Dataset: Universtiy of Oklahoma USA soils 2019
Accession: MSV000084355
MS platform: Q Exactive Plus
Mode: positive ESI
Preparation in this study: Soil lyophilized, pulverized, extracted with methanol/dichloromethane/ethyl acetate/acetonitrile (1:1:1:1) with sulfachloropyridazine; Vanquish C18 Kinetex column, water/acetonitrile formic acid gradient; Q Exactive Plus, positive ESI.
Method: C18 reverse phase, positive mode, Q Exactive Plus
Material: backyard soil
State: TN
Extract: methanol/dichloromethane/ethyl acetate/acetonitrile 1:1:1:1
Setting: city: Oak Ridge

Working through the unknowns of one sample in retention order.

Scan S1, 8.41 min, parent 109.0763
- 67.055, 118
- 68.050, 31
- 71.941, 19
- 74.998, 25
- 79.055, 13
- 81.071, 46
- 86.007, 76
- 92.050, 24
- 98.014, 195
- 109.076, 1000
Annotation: Neutral losses: NH3 to 92.050. Fragment formulas: 92.050 C6H6N+, 68.050 C4H6N+, 67.055 C5H7+. Ion C6H9N2+, likely [M+H]+ of C6H8N2; structure open.

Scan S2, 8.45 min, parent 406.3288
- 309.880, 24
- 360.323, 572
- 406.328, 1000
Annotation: Ion formula probably C23H45NNaO3+. A better scan would help confirm this.

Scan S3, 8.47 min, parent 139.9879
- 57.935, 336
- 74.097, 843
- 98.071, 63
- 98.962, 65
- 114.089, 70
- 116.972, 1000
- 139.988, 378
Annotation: Reads as inorganic or metal-containing ion. A better scan would help confirm this.

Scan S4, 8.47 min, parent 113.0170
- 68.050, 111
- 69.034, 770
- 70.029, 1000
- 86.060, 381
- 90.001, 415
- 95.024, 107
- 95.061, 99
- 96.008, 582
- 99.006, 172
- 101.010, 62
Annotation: Unknown.

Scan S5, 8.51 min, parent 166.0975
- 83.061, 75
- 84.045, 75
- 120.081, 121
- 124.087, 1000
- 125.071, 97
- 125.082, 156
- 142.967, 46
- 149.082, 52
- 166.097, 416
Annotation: Neutral losses: C2H2O to 124.087. Assigned ions: 125.071 C6H9N2O+, 124.087 C6H10N3+, 84.045 C4H6NO+, 83.061 C4H7N2+. Ion C8H12N3O+, likely [M+H]+ of C8H11N3O; structure open.
Structure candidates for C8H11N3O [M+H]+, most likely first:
- N-(2,5-dimethylpyrimidin-4-yl)acetamide, CC(=O)Nc1nc(C)ncc1C (in silico): 0.09
- CC(=O)Nc1cnc(C)nc1C (in silico): 0.04
- CC(=O)Nc1nc(C)cnc1C (in silico): 0.04
- none of these: 0.83

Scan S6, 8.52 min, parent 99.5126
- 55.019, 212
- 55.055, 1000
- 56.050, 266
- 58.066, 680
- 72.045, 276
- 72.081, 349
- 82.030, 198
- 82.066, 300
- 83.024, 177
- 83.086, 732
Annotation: No annotation.

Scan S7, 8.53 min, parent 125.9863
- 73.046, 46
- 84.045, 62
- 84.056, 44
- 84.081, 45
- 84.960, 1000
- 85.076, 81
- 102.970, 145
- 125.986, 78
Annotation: Likely calcium adduct ion: CaC3H4NO2+. A better scan would help confirm this.

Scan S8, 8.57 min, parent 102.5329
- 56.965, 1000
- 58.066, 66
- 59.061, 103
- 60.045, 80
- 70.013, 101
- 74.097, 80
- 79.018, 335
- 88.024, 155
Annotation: Not annotated.

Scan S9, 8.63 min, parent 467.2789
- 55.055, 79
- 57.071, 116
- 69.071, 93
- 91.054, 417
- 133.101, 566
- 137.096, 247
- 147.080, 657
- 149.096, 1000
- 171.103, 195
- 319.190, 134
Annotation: Peaks explained: 149.096 C10H13O+, 147.080 C10H11O+. Ion formula C29H39O5+; adduct and structure open.
Structure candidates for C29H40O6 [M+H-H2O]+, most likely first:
- CCCc1ccc(C2OC(C(O)CO)C3OC(c4ccc(CCC)cc4)OC(CCC)C3O2)cc1: 0.30
- none of these: 0.70

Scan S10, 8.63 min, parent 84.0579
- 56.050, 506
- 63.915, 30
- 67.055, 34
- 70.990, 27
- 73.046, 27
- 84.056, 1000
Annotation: By mass alone: 67.055 C5H7+, 56.050 C3H6N+.

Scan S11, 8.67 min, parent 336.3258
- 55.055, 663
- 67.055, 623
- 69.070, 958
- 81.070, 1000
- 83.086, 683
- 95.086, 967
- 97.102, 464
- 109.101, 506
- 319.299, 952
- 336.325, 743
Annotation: Neutral losses: NH3 to 319.299. Assigned ions: 319.299 C22H39O+, 95.086 C7H11+, 81.070 C6H9+, 69.070 C5H9+. Tentatively the lipid FA 22:2 amide (C22H41NO, [M+H]+).

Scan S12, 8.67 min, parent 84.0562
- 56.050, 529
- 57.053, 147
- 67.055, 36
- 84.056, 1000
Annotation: Ion C3H6N3+, likely [M+H]+ of C3H5N3; structure open.

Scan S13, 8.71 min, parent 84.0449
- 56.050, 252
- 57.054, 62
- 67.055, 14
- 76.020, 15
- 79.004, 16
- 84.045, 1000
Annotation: Neutral losses: CO to 56.050. By mass alone: 56.050 C3H6N+. Formula candidates: C4H6NO+ (45% of fragment height).

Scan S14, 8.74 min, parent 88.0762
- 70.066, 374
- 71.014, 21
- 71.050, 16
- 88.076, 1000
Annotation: Neutral losses: H2O to 70.066. Formula candidates: C4H10NO+ (77% of fragment height). Top candidate: [M+H]+ of C4H9NO. If C4H10NO+: fragment formulas: 71.050 C4H7O+, 70.066 C4H8N+.

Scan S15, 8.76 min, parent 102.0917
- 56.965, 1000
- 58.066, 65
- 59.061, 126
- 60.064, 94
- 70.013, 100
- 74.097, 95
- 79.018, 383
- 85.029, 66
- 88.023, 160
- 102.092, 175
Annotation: Ion formula C5H12NO+; adduct and structure open. Possibly formed in the source. Some main peaks are unassigned, so the spectrum may be mixed.

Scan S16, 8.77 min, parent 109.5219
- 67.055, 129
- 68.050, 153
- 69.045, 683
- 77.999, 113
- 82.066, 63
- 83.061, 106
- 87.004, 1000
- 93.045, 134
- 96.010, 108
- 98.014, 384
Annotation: Unknown.

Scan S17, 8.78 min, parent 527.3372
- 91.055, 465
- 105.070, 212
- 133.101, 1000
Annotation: Fragment formulas: 133.101 C10H13+, 105.070 C8H9+, 91.055 C7H7+. Ion formula probably C32H47O6+.

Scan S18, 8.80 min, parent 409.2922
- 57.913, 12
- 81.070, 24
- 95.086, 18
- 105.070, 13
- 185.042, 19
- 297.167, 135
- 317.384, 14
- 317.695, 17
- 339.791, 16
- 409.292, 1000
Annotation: By mass alone: 105.070 C8H9+, 95.086 C7H11+, 81.070 C6H9+. Formula candidates: C22H42NaO5+ (65% of fragment height).

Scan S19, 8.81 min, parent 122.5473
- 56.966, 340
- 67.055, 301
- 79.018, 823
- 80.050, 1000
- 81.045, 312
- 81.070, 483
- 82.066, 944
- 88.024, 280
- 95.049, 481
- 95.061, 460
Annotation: No annotation.

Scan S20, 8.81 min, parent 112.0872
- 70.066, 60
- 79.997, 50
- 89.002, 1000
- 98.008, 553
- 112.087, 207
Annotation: Ion C5H10N3+, likely [M+H]+ of C5H9N3; structure open. Some main peaks are unassigned, so the spectrum may be mixed.

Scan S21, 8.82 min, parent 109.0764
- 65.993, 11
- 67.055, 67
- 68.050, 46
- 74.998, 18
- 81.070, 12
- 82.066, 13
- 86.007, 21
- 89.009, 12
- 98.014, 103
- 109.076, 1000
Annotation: Neutral losses: HCN to 82.066. Assigned ions: 82.066 C5H8N+, 68.050 C4H6N+, 67.055 C5H7+. Ion formula C6H9N2+; adduct and structure open.

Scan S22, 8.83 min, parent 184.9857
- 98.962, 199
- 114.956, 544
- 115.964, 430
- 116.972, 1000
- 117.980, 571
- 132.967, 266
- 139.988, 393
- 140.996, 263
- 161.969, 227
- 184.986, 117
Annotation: Reads as inorganic or metal-containing ion.

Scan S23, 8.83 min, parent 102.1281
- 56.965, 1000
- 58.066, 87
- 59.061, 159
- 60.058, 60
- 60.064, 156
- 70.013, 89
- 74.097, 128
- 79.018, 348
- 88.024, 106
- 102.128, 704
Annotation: Neutral losses: C2H4 to 74.097. Main product ions: 74.097 C4H12N+, 58.066 C3H8N+. Ion formula probably C6H16N+. Some main peaks are unassigned, so the spectrum may be mixed.

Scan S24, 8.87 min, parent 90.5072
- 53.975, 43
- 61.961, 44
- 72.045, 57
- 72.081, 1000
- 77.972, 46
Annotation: Not annotated.

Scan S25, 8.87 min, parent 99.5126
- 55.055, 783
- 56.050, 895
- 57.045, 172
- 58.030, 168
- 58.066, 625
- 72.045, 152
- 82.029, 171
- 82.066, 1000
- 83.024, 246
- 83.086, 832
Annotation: Unassigned.

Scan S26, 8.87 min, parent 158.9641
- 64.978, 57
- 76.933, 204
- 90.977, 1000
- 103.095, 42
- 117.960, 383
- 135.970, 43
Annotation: Reads as inorganic or metal-containing ion.

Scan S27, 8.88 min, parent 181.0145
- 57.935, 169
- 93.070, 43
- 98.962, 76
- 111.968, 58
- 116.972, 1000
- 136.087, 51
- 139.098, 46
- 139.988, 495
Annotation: Reads as inorganic or metal-containing ion.

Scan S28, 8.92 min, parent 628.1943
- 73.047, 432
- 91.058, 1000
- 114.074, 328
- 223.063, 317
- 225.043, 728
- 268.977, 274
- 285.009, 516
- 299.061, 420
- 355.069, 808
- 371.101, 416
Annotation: Reads as siloxane background ion.

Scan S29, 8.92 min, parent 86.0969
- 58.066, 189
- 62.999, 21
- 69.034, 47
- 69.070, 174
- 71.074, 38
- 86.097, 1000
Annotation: Neutral losses: NH3 to 69.070, C2H4 to 58.066. Fragments: 69.070 C5H9+, 58.066 C3H8N+. Ion C5H12N+, likely [M+H]+ of C5H11N; structure open.
Structure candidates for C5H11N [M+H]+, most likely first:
- Piperidine, C1CCNCC1: 0.20
- 3-methylbutan-1-imine, CC(C)CC=N: 0.10
- 2-methylbutan-1-imine, CCC(C)C=N: 0.04
- none of these: 0.66

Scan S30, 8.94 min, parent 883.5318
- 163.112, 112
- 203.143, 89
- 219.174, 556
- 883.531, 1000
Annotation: Ion formula probably C52H76NaO10+. This ion alone may not settle the call.
